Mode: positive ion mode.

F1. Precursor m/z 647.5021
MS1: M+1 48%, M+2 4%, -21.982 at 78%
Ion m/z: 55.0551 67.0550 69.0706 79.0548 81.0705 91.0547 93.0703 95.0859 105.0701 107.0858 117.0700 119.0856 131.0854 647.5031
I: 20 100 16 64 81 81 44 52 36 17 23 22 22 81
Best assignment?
Likely formula C43H68O5 ([M+H-H2O]+, ion C43H67O4+). Estimated probability 0.88. Eluted at 15.1 min. CE 40.
Peak assignments: 647.5031 C43H67O4+ precursor; 131.0854 C10H11+; 119.0856 C9H11+; 117.0700 C9H9+; 107.0858 C8H11+; 105.0701 C8H9+; 95.0859 C7H11+; 93.0703 C7H9+; 91.0547 C7H7+; 81.0705 C6H9+; 79.0548 C6H7+; 69.0706 C5H9+; 67.0550 C5H7+; 55.0551 C4H7+

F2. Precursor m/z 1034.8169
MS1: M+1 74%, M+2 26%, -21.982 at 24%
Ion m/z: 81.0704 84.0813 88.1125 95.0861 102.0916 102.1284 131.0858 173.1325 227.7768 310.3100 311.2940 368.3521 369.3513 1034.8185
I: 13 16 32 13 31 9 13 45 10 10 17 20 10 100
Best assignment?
Low-mass fragments fit 173.1325 C13H17+, 131.0858 C10H11+, 102.1284 C6H16N+, 95.0861 C7H11+, 88.1125 C5H14N+, 84.0813 C5H10N+, 81.0704 C6H9+. Possible markers: 84.0813 (lysine or pipecolate immonium). Eluted at 15.1 min. CE 40.

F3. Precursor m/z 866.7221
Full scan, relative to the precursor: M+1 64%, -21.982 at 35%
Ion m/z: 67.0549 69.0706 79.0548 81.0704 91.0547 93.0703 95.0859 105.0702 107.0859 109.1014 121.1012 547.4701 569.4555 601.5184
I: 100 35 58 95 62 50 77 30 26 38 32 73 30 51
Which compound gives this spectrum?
Best ion formula, uncertain: C53H97NNaO6+. This ion alone may not settle the call. Estimated probability 0.89. Eluted at 15.2 min. CE 40.
Peak assignments: 547.4701 C33H64NaO4+; 121.1012 C9H13+; 109.1014 C8H13+; 107.0859 C8H11+; 105.0702 C8H9+; 95.0859 C7H11+; 93.0703 C7H9+; 91.0547 C7H7+; 81.0704 C6H9+; 79.0548 C6H7+; 69.0706 C5H9+; 67.0549 C5H7+

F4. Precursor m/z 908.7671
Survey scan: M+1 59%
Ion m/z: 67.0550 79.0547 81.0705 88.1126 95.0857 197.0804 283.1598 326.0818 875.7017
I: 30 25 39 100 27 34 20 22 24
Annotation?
Best ion formula, uncertain: C58H102NO6+. Estimated probability 0.64. Eluted at 15.1 min. CE 40.
Peak assignments: 197.0804 C10H13O4+; 95.0857 C7H11+; 81.0705 C6H9+; 79.0547 C6H7+; 67.0550 C5H7+

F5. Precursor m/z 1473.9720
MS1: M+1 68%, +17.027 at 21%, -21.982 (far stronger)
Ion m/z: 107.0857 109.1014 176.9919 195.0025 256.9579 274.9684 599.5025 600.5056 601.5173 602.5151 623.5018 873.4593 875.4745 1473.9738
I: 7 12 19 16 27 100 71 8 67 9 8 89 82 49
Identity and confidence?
Probably CL 72:7, C81H144O17P2, as [M+Na]+. Much of the strong signal is not assigned to this ion. Eluted at 15.2 min. CE 40.

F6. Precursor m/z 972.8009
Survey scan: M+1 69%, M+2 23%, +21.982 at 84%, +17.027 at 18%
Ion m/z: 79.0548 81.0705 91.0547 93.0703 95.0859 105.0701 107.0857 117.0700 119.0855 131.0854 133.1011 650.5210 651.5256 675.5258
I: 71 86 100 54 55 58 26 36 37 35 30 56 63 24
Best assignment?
Best ion formula, uncertain: C63H106NO6+. Estimated probability 0.86. Eluted at 15.4 min. CE 40.
Peak assignments: 675.5258 C44H69NO4+•; 651.5256 C42H69NO4+•; 133.1011 C10H13+; 131.0854 C10H11+; 119.0855 C9H11+; 117.0700 C9H9+; 107.0857 C8H11+; 105.0701 C8H9+; 95.0859 C7H11+; 93.0703 C7H9+; 91.0547 C7H7+; 81.0705 C6H9+; 79.0548 C6H7+

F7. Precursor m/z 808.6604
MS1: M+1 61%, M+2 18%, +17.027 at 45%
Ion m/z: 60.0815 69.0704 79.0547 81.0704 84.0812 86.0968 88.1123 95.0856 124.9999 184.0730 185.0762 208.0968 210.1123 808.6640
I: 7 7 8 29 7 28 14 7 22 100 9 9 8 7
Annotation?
Low-mass fragments fit 95.0856 C7H11+, 88.1123 C5H14N+, 86.0968 C5H12N+, 84.0812 C5H10N+, 81.0704 C6H9+, 79.0547 C6H7+, 69.0704 C5H9+, 60.0815 C3H10N+. Eluted at 15.2 min. CE 40.

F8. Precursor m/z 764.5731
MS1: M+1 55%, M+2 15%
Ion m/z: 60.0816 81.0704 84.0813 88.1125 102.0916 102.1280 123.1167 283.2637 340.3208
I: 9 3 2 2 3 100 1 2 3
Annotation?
Low-mass fragments fit 102.1280 C6H16N+, 60.0816 C3H10N+. Eluted at 15.3 min. CE 40.

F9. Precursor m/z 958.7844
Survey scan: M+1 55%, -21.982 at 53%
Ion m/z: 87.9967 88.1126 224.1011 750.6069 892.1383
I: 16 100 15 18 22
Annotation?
Best ion formula, uncertain: C62H104NO6+. Estimated probability 0.64. Eluted at 15.1 min. CE 40.
Peak assignments: 750.6069 C48H80NO5+

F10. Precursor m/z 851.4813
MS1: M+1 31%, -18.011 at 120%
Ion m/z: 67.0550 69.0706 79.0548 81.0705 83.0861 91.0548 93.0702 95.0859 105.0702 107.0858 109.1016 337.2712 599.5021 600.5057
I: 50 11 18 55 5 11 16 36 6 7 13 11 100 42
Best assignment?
Low-mass fragments fit 109.1016 C8H13+, 107.0858 C8H11+, 105.0702 C8H9+, 95.0859 C7H11+, 93.0702 C7H9+, 91.0548 C7H7+, 83.0861 C6H11+, 81.0705 C6H9+, 79.0548 C6H7+, 69.0706 C5H9+, 67.0550 C5H7+. Eluted at 15.0 min. CE 40.

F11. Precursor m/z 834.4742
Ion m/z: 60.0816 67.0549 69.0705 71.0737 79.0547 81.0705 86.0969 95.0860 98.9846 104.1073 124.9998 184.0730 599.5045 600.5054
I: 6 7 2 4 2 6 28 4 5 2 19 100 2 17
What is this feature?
Low-mass fragments fit 86.0969 C5H12N+, 81.0705 C6H9+, 67.0549 C5H7+, 60.0816 C3H10N+. The spectrum may be mixed. Eluted at 15.0 min. CE 40.

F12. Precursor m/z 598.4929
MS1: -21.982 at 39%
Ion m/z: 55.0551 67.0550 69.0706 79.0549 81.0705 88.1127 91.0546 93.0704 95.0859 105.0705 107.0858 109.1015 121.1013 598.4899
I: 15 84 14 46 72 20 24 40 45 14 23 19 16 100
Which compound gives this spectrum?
Best ion formula, uncertain: C39H65O4+. The selected precursor is its M+1 isotope peak. Estimated probability 0.56. Eluted at 15.1 min. CE 40.

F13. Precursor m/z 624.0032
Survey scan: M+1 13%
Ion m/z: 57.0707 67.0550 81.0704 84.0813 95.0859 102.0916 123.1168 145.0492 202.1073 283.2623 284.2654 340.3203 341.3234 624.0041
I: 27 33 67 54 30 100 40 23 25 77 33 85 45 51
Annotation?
Low-mass fragments fit 123.1168 C9H15+, 95.0859 C7H11+, 84.0813 C5H10N+, 81.0704 C6H9+, 67.0550 C5H7+, 57.0707 C4H9+. Possible markers: 84.0813 (lysine or pipecolate immonium). Eluted at 15.3 min. CE 40.

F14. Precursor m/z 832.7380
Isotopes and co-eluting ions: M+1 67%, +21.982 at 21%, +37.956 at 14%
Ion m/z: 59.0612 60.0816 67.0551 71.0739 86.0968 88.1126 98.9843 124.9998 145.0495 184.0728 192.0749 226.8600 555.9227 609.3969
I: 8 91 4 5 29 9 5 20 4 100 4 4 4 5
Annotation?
Low-mass fragments fit 88.1126 C5H14N+, 86.0968 C5H12N+, 60.0816 C3H10N+, 59.0612 C2H7N2+. Eluted at 15.2 min. CE 40.

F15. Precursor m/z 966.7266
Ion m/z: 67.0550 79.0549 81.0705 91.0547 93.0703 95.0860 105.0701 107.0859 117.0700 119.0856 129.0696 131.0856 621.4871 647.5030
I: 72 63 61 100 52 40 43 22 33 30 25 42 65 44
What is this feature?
Low-mass fragments fit 131.0856 C10H11+, 129.0696 C10H9+, 119.0856 C9H11+, 117.0700 C9H9+, 107.0859 C8H11+, 105.0701 C8H9+, 95.0860 C7H11+, 93.0703 C7H9+, 91.0547 C7H7+, 81.0705 C6H9+, 79.0549 C6H7+, 67.0550 C5H7+. Possible markers: 91.0547 (benzyl or tropylium). The spectrum may be mixed. Eluted at 15.0 min. CE 40.

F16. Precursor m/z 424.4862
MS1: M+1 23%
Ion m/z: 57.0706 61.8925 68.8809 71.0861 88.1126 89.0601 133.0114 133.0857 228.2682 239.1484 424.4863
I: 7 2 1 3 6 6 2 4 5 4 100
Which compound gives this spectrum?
Low-mass fragments fit 89.0601 C4H9O2+, 88.1126 C5H14N+, 71.0861 C5H11+, 57.0706 C4H9+. Possible markers: 89.0601 (polyethylene glycol unit). Eluted at 15.3 min. CE 40.

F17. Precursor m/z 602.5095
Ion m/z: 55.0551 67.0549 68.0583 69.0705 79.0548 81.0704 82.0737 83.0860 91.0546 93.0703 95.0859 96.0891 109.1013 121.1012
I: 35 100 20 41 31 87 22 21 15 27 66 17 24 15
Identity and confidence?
Low-mass fragments fit 121.1012 C9H13+, 109.1013 C8H13+, 95.0859 C7H11+, 93.0703 C7H9+, 91.0546 C7H7+, 83.0860 C6H11+, 81.0704 C6H9+, 79.0548 C6H7+, 69.0705 C5H9+, 67.0549 C5H7+, 55.0551 C4H7+. The spectrum may be mixed. Eluted at 15.0 min. CE 40.

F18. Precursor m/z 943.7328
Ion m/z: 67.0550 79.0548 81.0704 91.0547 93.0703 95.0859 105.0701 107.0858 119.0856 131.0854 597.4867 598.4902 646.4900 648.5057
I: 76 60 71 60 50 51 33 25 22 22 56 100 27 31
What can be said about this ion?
Low-mass fragments fit 131.0854 C10H11+, 119.0856 C9H11+, 107.0858 C8H11+, 105.0701 C8H9+, 95.0859 C7H11+, 93.0703 C7H9+, 91.0547 C7H7+, 81.0704 C6H9+, 79.0548 C6H7+, 67.0550 C5H7+. Possible markers: 91.0547 (benzyl or tropylium). The spectrum may be mixed. Eluted at 15.1 min. CE 40.

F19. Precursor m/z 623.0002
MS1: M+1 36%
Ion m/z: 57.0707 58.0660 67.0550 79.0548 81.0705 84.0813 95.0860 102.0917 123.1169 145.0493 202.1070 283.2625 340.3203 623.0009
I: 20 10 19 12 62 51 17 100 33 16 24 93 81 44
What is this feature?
Low-mass fragments fit 123.1169 C9H15+, 95.0860 C7H11+, 84.0813 C5H10N+, 81.0705 C6H9+, 79.0548 C6H7+, 67.0550 C5H7+, 58.0660 C3H8N+, 57.0707 C4H9+. Possible markers: 84.0813 (lysine or pipecolate immonium). Eluted at 15.3 min. CE 40.

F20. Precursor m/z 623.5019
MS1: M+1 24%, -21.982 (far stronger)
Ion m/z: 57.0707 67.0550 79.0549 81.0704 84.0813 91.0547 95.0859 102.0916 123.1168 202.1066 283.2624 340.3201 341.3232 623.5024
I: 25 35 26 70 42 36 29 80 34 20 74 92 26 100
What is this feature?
Low-mass fragments fit 123.1168 C9H15+, 95.0859 C7H11+, 91.0547 C7H7+, 84.0813 C5H10N+, 81.0704 C6H9+, 79.0549 C6H7+, 67.0550 C5H7+, 57.0707 C4H9+. Possible markers: 91.0547 (benzyl or tropylium), 84.0813 (lysine or pipecolate immonium). Eluted at 15.3 min. CE 40.

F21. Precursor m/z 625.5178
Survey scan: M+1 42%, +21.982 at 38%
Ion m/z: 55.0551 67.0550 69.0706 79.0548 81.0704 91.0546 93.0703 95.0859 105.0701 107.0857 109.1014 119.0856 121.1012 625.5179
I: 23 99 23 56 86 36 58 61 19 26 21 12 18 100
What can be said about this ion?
Likely formula C41H70O5 ([M+H-H2O]+, ion C41H69O4+). Class: Glycerolipids. Estimated probability 0.88. Eluted at 15.3 min. CE 40.
Peak assignments: 625.5179 C41H69O4+ precursor; 121.1012 C9H13+; 119.0856 C9H11+; 109.1014 C8H13+; 107.0857 C8H11+; 105.0701 C8H9+; 95.0859 C7H11+; 93.0703 C7H9+; 91.0546 C7H7+; 81.0704 C6H9+; 79.0548 C6H7+; 69.0706 C5H9+; 67.0550 C5H7+; 55.0551 C4H7+

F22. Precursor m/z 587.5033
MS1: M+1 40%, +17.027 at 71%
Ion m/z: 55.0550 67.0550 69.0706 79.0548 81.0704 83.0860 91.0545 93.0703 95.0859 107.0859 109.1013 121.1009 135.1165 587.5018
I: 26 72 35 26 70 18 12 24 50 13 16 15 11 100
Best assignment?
Best ion formula, uncertain: C38H67O4+. Eluted at 15.1 min. CE 40.
Peak assignments: 587.5018 C38H67O4+ precursor; 135.1165 C10H15+; 121.1009 C9H13+; 109.1013 C8H13+; 107.0859 C8H11+; 95.0859 C7H11+; 93.0703 C7H9+; 91.0545 C7H7+; 83.0860 C6H11+; 81.0704 C6H9+; 79.0548 C6H7+; 69.0706 C5H9+; 67.0550 C5H7+; 55.0550 C4H7+

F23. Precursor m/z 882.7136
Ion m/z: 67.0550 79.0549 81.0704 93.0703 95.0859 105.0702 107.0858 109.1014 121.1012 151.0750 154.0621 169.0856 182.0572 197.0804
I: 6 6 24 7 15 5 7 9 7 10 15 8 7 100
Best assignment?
Low-mass fragments fit 121.1012 C9H13+, 109.1014 C8H13+, 107.0858 C8H11+, 95.0859 C7H11+, 93.0703 C7H9+, 81.0704 C6H9+, 79.0549 C6H7+, 67.0550 C5H7+. The spectrum may be mixed. Eluted at 15.1 min. CE 40.

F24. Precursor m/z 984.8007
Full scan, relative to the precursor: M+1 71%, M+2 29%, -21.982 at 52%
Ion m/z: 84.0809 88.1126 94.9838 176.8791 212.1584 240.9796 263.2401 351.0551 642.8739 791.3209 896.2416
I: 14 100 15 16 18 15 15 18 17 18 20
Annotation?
Best ion formula, uncertain: C62H107NNaO6+. This ion alone may not settle the call. Much of the strong signal is not assigned to this ion. Eluted at 15.1 min. CE 40.

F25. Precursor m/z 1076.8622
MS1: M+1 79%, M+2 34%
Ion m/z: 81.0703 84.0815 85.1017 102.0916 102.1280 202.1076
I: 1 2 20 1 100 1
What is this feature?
Low-mass fragments fit 102.1280 C6H16N+, 85.1017 C6H13+. Eluted at 15.1 min. CE 40.

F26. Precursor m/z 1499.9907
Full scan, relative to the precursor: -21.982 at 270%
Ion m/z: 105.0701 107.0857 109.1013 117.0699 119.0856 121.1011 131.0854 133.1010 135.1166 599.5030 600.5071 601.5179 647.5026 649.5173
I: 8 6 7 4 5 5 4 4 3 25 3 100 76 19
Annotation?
Best ion formula, uncertain: C85H143O17P2+. The selected precursor is its M+2 isotope peak. Eluted at 15.1 min. CE 40.

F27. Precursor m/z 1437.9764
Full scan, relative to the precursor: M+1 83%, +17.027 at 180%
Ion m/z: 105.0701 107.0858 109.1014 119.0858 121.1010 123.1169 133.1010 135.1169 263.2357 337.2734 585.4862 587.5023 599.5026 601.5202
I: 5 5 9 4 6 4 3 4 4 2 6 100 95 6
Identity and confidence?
Low-mass fragments fit 121.1010 C9H13+, 109.1014 C8H13+, 107.0858 C8H11+, 105.0701 C8H9+. Eluted at 15.1 min. CE 40.

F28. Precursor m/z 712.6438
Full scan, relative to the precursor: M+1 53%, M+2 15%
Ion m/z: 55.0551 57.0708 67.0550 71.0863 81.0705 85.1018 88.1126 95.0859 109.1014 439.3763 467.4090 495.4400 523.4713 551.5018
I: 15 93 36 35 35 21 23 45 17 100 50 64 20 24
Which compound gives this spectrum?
Ion formula C43H86NO6+; adduct and structure open. Class: Glycerolipids. Estimated probability 1.00. Eluted at 15.1 min. CE 40.
Peak assignments: 551.5018 C35H67O4+; 523.4713 C33H63O4+; 495.4400 C31H59O4+; 467.4090 C29H55O4+; 109.1014 C8H13+; 95.0859 C7H11+; 85.1018 C6H13+; 81.0705 C6H9+; 71.0863 C5H11+; 67.0550 C5H7+; 57.0708 C4H9+; 55.0551 C4H7+

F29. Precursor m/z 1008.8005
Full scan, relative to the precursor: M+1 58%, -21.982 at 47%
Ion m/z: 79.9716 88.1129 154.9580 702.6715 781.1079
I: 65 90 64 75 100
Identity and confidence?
Best ion formula, uncertain: C64H107NNaO6+. This ion alone may not settle the call. Eluted at 15.0 min. CE 40.

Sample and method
Source: Mus musculus
Acquired on: Thermo Q Exactive Plus Orbitrap
Material: heart
Genotype: Fgf21 floxed control (wild type)
Time: 2 weeks post-surgery
Treatment: transverse aortic constriction
Method: positive ion mode, reversed phase C18
This injection: sample source: Heart
Project: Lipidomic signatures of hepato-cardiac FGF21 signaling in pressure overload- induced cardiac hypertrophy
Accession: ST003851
